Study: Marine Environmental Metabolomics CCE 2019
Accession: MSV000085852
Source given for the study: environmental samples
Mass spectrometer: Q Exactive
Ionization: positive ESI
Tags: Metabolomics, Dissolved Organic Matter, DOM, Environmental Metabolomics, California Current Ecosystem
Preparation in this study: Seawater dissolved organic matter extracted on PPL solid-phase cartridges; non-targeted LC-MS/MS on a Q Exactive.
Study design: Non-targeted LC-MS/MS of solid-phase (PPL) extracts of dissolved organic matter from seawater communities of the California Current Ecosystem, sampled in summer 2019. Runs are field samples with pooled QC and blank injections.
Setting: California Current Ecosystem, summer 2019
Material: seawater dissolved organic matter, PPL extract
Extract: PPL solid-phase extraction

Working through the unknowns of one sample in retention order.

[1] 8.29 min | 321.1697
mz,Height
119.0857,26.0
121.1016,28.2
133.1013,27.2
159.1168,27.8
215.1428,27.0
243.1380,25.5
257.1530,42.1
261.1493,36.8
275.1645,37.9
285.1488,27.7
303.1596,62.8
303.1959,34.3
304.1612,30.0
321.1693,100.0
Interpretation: Mass differences fit H2O to 303.1596, CH2O2 to 275.1645, C2H4O2 to 261.1493, C6H10O5 to 159.1168. C18H25O5+; most likely C18H24O5 as [M+H]+. No structure assigned.

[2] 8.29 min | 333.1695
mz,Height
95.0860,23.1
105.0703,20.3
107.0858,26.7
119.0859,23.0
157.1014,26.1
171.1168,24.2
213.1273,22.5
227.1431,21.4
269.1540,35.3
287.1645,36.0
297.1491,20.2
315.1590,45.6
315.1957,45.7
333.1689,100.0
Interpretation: Mass differences fit H2O to 315.1590, CH2O2 to 287.1645, CH2O2 + H2O to 269.1540, C6H10O5 to 171.1168. The ion is C19H25O5+.

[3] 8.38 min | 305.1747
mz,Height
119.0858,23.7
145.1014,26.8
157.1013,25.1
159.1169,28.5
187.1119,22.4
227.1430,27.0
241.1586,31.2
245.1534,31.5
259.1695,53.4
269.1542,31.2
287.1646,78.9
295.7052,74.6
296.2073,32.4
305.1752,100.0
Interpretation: Mass differences fit H2O to 287.1646, 2 H2O to 269.1542, CH2O2 to 259.1695, C2H4O2 to 245.1534. Tentative composition C18H25O4+.

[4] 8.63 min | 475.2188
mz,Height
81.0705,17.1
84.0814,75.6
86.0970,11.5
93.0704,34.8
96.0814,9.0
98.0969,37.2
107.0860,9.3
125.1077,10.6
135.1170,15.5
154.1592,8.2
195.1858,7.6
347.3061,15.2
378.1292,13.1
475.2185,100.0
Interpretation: By mass alone: 135.1170 C10H15+, 98.0969 C6H12N+, 93.0704 C7H9+, 84.0814 C5H10N+, 81.0705 C6H9+. Commonly read as 84.0814 (lysine or pipecolate immonium), though other structures fit. Tentative formulas, best first: C23H31N4O7+ (score 0.14, explains 86%).

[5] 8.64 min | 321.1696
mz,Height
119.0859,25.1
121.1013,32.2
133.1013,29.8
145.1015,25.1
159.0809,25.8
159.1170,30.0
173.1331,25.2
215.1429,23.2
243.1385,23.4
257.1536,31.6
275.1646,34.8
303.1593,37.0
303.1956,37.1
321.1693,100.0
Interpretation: Mass differences fit H2O to 303.1593, CH2O2 to 275.1646, CH2O2 + H2O to 257.1536, C6H10O5 to 159.1170. C18H25O5+; most likely C18H24O5 as [M+H]+. No structure assigned.

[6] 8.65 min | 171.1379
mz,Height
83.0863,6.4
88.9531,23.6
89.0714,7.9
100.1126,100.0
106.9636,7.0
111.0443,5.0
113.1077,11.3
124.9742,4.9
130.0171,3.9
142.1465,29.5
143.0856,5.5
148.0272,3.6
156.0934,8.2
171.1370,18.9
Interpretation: C10H19O2+; most likely C10H18O2 as [M+H]+. No structure assigned. Much of the strong signal is not assigned to this ion.

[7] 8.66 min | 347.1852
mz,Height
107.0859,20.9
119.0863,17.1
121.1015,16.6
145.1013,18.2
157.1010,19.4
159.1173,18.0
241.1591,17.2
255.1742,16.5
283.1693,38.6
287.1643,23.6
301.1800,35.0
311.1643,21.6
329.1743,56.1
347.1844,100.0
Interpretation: Mass differences fit 2 H2O to 311.1643, CH2O2 to 301.1800, C2H4O2 to 287.1643, CH2O2 + H2O to 283.1693. The ion is C20H27O5+.

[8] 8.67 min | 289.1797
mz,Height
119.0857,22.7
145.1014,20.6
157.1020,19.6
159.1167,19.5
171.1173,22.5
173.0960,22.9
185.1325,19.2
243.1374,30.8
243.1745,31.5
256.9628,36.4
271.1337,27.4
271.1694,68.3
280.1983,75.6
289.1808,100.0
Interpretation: Mass differences fit H2O to 271.1694, CH2O2 to 243.1745, C2H6O to 243.1374. The ion is C18H25O3+.

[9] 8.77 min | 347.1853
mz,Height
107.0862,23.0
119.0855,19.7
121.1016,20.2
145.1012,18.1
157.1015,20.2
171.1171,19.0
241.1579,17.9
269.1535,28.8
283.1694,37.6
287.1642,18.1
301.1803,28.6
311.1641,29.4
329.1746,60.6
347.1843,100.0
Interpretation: Mass differences fit H2O to 329.1746, 2 H2O to 311.1641, CH2O2 to 301.1803, CH2O2 + H2O to 283.1694. The ion is C20H27O5+.

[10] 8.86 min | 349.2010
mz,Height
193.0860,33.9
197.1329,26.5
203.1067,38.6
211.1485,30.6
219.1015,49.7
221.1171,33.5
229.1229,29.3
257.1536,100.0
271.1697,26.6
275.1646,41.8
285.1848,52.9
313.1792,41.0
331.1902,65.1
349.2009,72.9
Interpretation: Mass differences fit CH2O2 + H2O to 285.1848. C20H29O5+; most likely C20H28O5 as [M+H]+. No structure assigned.

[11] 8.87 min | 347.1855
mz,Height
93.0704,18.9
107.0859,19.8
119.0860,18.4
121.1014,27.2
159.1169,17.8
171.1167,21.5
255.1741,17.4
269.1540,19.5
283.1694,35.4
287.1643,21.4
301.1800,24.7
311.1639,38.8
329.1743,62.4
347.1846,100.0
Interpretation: Mass differences fit CH2O2 to 301.1800, C2H4O2 to 287.1643, CH2O2 + H2O to 283.1694. C20H27O5+; most likely C20H26O5 as [M+H]+. No structure assigned.

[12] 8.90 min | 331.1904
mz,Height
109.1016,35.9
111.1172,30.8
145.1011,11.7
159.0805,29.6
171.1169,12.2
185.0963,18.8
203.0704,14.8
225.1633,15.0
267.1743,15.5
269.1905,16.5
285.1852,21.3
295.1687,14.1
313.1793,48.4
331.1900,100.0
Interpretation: Mass differences fit CH2O2 to 285.1852, CH2O2 + H2O to 267.1743. The ion is C20H27O4+.

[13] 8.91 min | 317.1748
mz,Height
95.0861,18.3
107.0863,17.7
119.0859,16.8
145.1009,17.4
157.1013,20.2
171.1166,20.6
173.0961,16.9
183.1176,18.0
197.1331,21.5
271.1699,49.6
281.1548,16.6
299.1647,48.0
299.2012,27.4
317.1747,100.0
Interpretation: Mass differences fit H2O to 299.1647, 2 H2O to 281.1548, CH2O2 to 271.1699, C6H10O4 to 171.1166. C19H25O4+; most likely C19H24O4 as [M+H]+. No structure assigned.

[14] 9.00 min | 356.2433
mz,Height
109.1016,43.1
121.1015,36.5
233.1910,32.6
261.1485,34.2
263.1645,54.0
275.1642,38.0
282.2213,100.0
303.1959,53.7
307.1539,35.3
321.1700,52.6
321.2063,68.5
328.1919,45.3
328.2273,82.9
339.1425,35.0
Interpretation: Mass differences fit H2O + NH3 to 321.2063. Tentative composition C19H34NO5+.

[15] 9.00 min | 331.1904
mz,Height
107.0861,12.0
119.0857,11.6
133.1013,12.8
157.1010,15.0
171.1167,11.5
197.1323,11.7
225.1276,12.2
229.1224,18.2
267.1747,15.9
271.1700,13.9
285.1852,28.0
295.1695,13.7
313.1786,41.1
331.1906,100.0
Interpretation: Mass differences fit 2 H2O to 295.1695, CH2O2 to 285.1852, C2H4O2 to 271.1700, CH2O2 + H2O to 267.1747. The ion is C20H27O4+.

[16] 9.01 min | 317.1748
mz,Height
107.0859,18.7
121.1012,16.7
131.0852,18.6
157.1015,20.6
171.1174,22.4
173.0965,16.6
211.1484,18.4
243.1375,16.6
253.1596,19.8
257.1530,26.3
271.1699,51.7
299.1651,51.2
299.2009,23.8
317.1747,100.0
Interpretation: Mass differences fit H2O to 299.1651, CH2O2 to 271.1699, CH2O2 + H2O to 253.1596, C6H10O4 to 171.1174. C19H25O4+; most likely C19H24O4 as [M+H]+. No structure assigned.

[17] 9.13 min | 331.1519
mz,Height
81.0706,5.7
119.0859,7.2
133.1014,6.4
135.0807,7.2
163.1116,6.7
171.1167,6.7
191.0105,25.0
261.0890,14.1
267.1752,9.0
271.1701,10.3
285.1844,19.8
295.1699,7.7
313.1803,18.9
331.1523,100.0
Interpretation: By mass alone: 135.0807 C9H11O+, 119.0859 C9H11+, 81.0706 C6H9+.

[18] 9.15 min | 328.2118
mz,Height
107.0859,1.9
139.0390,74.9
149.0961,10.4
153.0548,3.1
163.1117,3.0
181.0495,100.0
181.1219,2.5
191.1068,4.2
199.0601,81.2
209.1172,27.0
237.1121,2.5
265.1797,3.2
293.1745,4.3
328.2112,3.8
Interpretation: C17H30NO5+; most likely C17H26O5 as [M+NH4]+. No structure assigned.

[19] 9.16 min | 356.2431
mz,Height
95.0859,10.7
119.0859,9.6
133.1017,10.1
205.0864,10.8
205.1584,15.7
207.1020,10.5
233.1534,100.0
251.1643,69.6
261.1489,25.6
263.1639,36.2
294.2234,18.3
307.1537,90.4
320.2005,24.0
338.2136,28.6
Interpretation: Tentative composition C19H34NO5+.

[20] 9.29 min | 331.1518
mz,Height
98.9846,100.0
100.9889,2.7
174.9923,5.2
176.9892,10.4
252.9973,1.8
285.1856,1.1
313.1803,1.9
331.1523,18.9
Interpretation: Tentative formulas, best first: C12H28O8P+ (score 0.32, explains 63%).

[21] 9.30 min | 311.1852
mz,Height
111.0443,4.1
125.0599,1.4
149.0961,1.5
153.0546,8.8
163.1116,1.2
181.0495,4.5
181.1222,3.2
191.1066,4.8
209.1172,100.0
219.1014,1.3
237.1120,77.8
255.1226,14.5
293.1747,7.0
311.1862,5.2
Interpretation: Mass differences fit C4H8 to 255.1226. Tentative composition C17H27O5+.

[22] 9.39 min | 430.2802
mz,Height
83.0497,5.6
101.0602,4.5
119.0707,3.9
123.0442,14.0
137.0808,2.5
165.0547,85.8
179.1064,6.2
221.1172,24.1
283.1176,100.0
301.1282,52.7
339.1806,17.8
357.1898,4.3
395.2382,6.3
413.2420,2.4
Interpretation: By mass alone: 123.0442 C7H7O2+, 83.0497 C5H7O+.

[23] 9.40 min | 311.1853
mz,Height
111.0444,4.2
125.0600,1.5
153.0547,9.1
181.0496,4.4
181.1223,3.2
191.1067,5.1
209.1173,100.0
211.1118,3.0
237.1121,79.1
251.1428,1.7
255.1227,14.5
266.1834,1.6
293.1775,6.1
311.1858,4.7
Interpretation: Mass differences fit C4H8 to 255.1227. C17H27O5+; most likely C17H26O5 as [M+H]+. No structure assigned.

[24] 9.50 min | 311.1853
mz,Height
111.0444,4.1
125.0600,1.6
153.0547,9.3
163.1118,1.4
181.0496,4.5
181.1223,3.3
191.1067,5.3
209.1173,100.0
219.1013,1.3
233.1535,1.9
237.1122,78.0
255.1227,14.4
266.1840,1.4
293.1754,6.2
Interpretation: Mass differences fit C4H8 to 255.1227. C17H27O5+; most likely C17H26O5 as [M+H]+. No structure assigned.

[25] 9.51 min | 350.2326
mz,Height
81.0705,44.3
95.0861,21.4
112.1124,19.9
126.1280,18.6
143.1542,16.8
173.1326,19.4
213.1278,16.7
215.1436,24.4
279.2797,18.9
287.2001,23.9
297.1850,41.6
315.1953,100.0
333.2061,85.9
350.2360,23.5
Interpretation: Mass differences fit NH3 to 333.2061, H2O + NH3 to 315.1953. C20H32NO4+; most likely C20H28O4 as [M+NH4]+. No structure assigned.

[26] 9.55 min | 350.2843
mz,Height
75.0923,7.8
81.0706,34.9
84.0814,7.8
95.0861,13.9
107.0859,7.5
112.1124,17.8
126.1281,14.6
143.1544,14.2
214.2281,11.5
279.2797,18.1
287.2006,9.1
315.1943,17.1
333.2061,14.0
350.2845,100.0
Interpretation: Tentative composition C25H36N+.
Candidates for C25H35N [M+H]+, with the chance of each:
  CC1=C2CC34CCC(C)C2(CC1)C3(C)CC#CCC1CCCC12CN2C4, p=31%
  CC1CCC2(C)C(=CCC3C2CCC2(C)C(c4cccnc4)CCC32)C1, p=5%
  other, p=64%

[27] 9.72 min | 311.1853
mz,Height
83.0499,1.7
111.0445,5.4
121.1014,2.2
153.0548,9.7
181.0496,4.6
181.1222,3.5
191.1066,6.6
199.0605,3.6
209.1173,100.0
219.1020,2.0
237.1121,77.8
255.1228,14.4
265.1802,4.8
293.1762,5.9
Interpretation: Mass differences fit C4H8 to 255.1228. C17H27O5+; most likely C17H26O5 as [M+H]+. No structure assigned.

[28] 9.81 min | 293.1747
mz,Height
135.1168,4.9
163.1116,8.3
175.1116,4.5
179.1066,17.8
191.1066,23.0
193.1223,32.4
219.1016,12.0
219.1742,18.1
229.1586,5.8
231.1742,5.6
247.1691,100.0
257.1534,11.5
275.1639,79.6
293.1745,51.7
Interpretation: Mass differences fit H2O to 275.1639, 2 H2O to 257.1534, CH2O2 to 247.1691, C2H2O3 to 219.1742. C17H25O4+; most likely C17H24O4 as [M+H]+. No structure assigned.

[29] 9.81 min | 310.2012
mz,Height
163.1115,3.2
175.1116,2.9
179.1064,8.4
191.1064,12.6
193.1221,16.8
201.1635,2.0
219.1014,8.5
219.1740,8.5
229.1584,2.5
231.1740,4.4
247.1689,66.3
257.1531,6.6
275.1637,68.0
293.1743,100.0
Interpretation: C17H28NO4+; most likely C17H24O4 as [M+NH4]+. No structure assigned.
